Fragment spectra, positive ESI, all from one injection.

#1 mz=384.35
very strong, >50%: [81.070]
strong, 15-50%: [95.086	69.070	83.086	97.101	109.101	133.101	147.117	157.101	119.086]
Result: Small ions: 157.101 C12H13+, 147.117 C11H15+, 133.101 C10H13+, 119.086 C9H11+, 109.101 C8H13+, 97.101 C7H13+, 95.086 C7H11+. No confident formula. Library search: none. Retention time: 3595 s.

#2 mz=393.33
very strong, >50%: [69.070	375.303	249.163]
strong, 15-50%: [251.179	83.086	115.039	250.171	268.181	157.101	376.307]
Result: Small ions: 157.101 C12H13+, 115.039 C5H7O3+. No confident formula. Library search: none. Retention time: 3593 s.

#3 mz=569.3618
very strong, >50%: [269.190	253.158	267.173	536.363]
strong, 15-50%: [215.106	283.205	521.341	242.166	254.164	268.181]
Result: No confident formula. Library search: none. Retention time: 3552 s.

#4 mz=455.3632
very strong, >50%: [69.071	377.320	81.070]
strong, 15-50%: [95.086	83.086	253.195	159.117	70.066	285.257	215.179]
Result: Small ions: 159.117 C12H15+, 95.086 C7H11+. No confident formula. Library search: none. Retention time: 3545 s.

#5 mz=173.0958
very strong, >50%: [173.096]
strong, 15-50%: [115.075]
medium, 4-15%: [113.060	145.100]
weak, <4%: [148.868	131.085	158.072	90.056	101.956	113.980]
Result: Small ions: 131.085 C10H11+. No confident formula. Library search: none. Retention time: 3547 s.

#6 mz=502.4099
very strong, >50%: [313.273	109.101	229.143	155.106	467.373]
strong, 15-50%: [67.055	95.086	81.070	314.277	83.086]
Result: Small ions: 155.106 C9H15O2+, 109.101 C8H13+, 95.086 C7H11+. No confident formula. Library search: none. Retention time: 3587 s.

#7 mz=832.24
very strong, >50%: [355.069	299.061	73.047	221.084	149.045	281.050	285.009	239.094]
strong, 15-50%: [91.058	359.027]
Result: Small ions: 149.045 C5H9O5+. No confident formula. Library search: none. Retention time: 3607 s.

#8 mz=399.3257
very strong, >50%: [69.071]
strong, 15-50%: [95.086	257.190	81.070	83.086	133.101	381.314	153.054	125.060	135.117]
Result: Small ions: 153.054 C8H9O3+, 135.117 C10H15+, 133.101 C10H13+, 125.060 C7H9O2+. No confident formula. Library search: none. Retention time: 3536 s.

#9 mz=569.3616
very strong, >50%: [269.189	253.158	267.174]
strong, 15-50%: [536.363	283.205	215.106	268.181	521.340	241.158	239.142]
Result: No confident formula. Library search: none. Retention time: 3573 s.

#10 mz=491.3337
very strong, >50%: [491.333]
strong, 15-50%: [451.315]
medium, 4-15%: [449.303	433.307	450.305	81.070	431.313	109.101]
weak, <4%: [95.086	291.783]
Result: Small ions: 109.101 C8H13+, 95.086 C7H11+, 81.070 C6H9+. No confident formula. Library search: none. Retention time: 3556 s.

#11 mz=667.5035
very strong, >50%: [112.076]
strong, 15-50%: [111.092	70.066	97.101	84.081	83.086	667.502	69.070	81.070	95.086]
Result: Small ions: 112.076 C6H10NO+, 111.092 C6H11N2+, 97.101 C7H13+, 84.081 C5H10N+. No confident formula. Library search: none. Retention time: 3584 s.

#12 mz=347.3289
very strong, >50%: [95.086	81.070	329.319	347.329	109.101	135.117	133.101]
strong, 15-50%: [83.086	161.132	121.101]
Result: Small ions: 161.132 C12H17+, 135.117 C10H15+, 133.101 C10H13+, 121.101 C9H13+, 109.101 C8H13+. No confident formula. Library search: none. Retention time: 3597 s.

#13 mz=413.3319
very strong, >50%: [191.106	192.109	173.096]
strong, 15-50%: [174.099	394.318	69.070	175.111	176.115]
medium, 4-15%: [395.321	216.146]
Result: No confident formula. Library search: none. Retention time: 3559 s.

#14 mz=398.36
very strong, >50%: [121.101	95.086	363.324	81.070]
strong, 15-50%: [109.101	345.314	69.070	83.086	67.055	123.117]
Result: Small ions: 123.117 C9H15+, 121.101 C9H13+, 109.101 C8H13+, 95.086 C7H11+. No confident formula. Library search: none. Retention time: 3600 s.

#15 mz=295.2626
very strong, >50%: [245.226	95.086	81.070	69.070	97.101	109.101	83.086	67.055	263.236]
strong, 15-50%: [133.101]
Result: Small ions: 109.101 C8H13+, 97.101 C7H13+, 95.086 C7H11+. No confident formula. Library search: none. Retention time: 3565 s.

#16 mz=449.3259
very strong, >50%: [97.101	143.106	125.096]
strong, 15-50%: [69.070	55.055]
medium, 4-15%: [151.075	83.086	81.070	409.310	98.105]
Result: Small ions: 151.075 C9H11O2+, 143.106 C8H15O2+, 125.096 C8H13O+, 97.101 C7H13+. No confident formula. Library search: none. Retention time: 3569 s.

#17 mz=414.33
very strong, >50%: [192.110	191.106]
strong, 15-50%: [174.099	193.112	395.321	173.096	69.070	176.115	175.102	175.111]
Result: No confident formula. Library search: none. Retention time: 3549 s.

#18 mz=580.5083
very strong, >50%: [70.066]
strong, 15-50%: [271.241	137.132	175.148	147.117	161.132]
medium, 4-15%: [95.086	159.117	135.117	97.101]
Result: Small ions: 161.132 C12H17+, 159.117 C12H15+, 147.117 C11H15+, 137.132 C10H17+, 135.117 C10H15+, 97.101 C7H13+, 95.086 C7H11+. No confident formula. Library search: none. Retention time: 3569 s.

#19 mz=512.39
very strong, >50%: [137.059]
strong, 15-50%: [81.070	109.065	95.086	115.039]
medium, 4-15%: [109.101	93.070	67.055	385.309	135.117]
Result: Small ions: 137.059 C8H9O2+, 135.117 C10H15+, 115.039 C5H7O3+, 109.101 C8H13+, 109.065 C7H9O+, 93.070 C7H9+. No confident formula. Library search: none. Retention time: 3551 s.

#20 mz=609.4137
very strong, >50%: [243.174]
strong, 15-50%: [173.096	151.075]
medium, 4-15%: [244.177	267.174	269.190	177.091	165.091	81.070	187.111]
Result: Small ions: 165.091 C10H13O2+, 151.075 C9H11O2+. No confident formula. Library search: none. Retention time: 3570 s.

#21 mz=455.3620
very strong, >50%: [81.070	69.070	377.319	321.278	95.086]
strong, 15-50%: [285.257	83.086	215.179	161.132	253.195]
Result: Small ions: 161.132 C12H17+, 95.086 C7H11+. No confident formula. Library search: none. Retention time: 3566 s.

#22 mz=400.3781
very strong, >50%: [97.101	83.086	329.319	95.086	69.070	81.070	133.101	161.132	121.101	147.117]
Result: Small ions: 161.132 C12H17+, 147.117 C11H15+, 133.101 C10H13+, 121.101 C9H13+, 97.101 C7H13+, 95.086 C7H11+. No confident formula. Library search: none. Retention time: 3599 s.

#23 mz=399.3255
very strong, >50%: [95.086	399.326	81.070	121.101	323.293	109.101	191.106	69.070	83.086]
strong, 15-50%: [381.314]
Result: Small ions: 121.101 C9H13+, 109.101 C8H13+, 95.086 C7H11+. No confident formula. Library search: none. Retention time: 3570 s.

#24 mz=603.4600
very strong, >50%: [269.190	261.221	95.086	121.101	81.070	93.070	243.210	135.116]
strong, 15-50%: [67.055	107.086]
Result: Small ions: 135.116 C10H15+, 121.101 C9H13+, 107.086 C8H11+, 95.086 C7H11+, 93.070 C7H9+. No confident formula. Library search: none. Retention time: 3606 s.

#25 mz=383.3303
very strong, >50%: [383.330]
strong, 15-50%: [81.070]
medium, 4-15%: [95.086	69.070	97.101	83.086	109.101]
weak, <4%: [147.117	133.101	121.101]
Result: Small ions: 147.117 C11H15+, 133.101 C10H13+, 121.101 C9H13+, 109.101 C8H13+, 97.101 C7H13+, 95.086 C7H11+. No confident formula. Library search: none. Retention time: 3608 s.

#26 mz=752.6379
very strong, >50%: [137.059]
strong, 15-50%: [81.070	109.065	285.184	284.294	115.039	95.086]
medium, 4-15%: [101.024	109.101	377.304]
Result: Small ions: 137.059 C8H9O2+, 115.039 C5H7O3+, 109.101 C8H13+, 109.065 C7H9O+, 101.024 C4H5O3+, 95.086 C7H11+. No confident formula. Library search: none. Retention time: 3544 s.

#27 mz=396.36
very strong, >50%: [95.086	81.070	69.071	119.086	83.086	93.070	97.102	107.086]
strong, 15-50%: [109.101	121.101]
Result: Small ions: 121.101 C9H13+, 119.086 C9H11+, 109.101 C8H13+, 107.086 C8H11+. No confident formula. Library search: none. Retention time: 3596 s.

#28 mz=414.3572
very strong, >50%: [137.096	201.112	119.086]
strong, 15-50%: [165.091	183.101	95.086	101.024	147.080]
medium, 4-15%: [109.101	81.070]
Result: Small ions: 165.091 C10H13O2+, 137.096 C9H13O+, 119.086 C9H11+, 109.101 C8H13+, 101.024 C4H5O3+. No confident formula. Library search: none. Retention time: 3617 s.

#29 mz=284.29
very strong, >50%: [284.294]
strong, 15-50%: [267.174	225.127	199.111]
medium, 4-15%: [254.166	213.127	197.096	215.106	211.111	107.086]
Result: No confident formula. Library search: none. Retention time: 3561 s.

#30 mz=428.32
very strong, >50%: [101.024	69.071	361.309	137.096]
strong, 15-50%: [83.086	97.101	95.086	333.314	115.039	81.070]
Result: Small ions: 137.096 C9H13O+, 115.039 C5H7O3+, 101.024 C4H5O3+, 97.101 C7H13+, 95.086 C7H11+. No confident formula. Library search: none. Retention time: 3604 s.

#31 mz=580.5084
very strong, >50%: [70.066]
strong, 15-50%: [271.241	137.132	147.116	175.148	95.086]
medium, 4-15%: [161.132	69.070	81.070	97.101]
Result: Small ions: 161.132 C12H17+, 147.116 C11H15+, 137.132 C10H17+, 97.101 C7H13+, 95.086 C7H11+. No confident formula. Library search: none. Retention time: 3611 s.

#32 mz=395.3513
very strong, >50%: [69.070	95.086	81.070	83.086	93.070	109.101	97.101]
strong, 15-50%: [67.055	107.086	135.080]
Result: Small ions: 135.080 C9H11O+, 109.101 C8H13+, 107.086 C8H11+, 97.101 C7H13+, 95.086 C7H11+, 93.070 C7H9+. No confident formula. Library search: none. Retention time: 3597 s.

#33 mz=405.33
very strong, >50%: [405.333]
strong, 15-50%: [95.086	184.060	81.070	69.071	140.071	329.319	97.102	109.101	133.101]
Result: Small ions: 140.071 C7H10NO2+, 133.101 C10H13+, 109.101 C8H13+, 97.102 C7H13+, 95.086 C7H11+. No confident formula. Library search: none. Retention time: 3597 s.

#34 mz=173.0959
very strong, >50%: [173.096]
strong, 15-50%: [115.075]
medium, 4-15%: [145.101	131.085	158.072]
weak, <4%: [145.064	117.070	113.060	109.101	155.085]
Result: Small ions: 155.085 C12H11+, 145.101 C11H13+, 145.064 C10H9O+, 131.085 C10H11+, 117.070 C9H9+, 109.101 C8H13+. No confident formula. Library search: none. Retention time: 3570 s.

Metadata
Organism: Aspergillus wentii
Instrument: Q Exactive
Study: FAC-MS A terreus
